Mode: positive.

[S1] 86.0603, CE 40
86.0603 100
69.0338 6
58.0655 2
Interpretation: C4H8NO+; most likely C4H7NO as [M+H]+. No structure assigned. Estimated probability 0.87. Retention 835 s.
Peaks: 58.0655: C3H8N+ loss of CO; 69.0338: C4H5O+ loss of NH3; 86.0603: C4H8NO+ (precursor)

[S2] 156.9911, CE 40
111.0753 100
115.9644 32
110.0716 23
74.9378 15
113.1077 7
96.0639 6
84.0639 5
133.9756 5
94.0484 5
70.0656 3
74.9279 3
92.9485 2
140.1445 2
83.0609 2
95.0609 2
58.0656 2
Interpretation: No annotation. The spectrum may be mixed. Retention 836 s.

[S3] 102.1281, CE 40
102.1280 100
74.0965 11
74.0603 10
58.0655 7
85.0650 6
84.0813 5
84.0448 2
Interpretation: Likely Triethylamine, CCN(CC)CC (C6H15N, [M+H]+). Retention 837 s.

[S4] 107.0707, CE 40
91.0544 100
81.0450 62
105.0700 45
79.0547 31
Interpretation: Best ion formula, uncertain: C4H11O3+. This spectrum alone may not be enough to confirm it. Retention 837 s.

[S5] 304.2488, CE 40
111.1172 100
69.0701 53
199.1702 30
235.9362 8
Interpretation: Likely 2,2,4-Trimethyl-1,3-pentadienol diisobutyrate, CC(C)C(=O)OCC(C)(C)C(OC(=O)C(C)C)C(C)C or a close isomer (C16H30O4, [M+NH4]+). Estimated probability 0.82. Retention 837 s.
Peaks: 69.0701: C5H9+; 111.1172: C8H15+; 199.1702: C12H23O2+
Possible structures for C16H30O4 [M+NH4]+ (probability): 45% 2,2,4-Trimethyl-1,3-pentadienol diisobutyrate, CC(C)C(=O)OCC(C)(C)C(OC(=O)C(C)C)C(C)C; 55% none of these

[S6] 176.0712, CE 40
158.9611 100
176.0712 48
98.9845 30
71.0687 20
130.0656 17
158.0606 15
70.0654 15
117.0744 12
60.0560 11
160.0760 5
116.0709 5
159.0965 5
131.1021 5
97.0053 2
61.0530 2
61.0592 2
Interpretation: Best ion formula, uncertain: C10H10NO2+. This spectrum alone may not be enough to confirm it. Much of the strong signal is not assigned to this ion. The spectrum may be mixed. Retention 838 s.

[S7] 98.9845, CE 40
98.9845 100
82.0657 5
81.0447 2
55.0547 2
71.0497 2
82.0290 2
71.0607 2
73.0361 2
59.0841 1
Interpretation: Best ion formula, uncertain: H4O4P+. May be an in-source fragment. Retention 838 s.

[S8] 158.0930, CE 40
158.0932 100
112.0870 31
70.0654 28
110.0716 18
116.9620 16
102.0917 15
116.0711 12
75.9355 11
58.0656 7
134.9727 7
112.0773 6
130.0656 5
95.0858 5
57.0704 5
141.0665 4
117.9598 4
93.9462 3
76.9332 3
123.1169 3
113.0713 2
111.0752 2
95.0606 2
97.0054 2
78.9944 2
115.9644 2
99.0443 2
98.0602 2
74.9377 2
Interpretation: C6H12N3O2+; most likely C6H11N3O2 as [M+H]+. No structure assigned. Estimated probability 0.80. The spectrum may be mixed. Retention 838 s.
Peaks: 57.0704: C4H9+; 58.0656: C3H8N+; 70.0654: C4H8N+ loss of C2H4N2O2; 95.0606: C5H7N2+ loss of CH5NO2; 98.0602: C5H8NO+ loss of CH4N2O; 99.0443: C5H7O2+ loss of CH5N3; 102.0917: C5H12NO+ loss of CN2O; 110.0716: C5H8N3+ loss of CH4O2; 112.0870: C5H10N3+ loss of CH2O2; 113.0713: C5H9N2O+ loss of CH3NO; 116.0711: C5H10NO2+ loss of CH2N2; 141.0665: C6H9N2O2+ loss of NH3; 158.0932: C6H12N3O2+ (precursor)

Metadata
Acquired on: Thermo Q Exactive HF-X Orbitrap
Run type: pooled QC
Method: positive ion data-dependent MS/MS
This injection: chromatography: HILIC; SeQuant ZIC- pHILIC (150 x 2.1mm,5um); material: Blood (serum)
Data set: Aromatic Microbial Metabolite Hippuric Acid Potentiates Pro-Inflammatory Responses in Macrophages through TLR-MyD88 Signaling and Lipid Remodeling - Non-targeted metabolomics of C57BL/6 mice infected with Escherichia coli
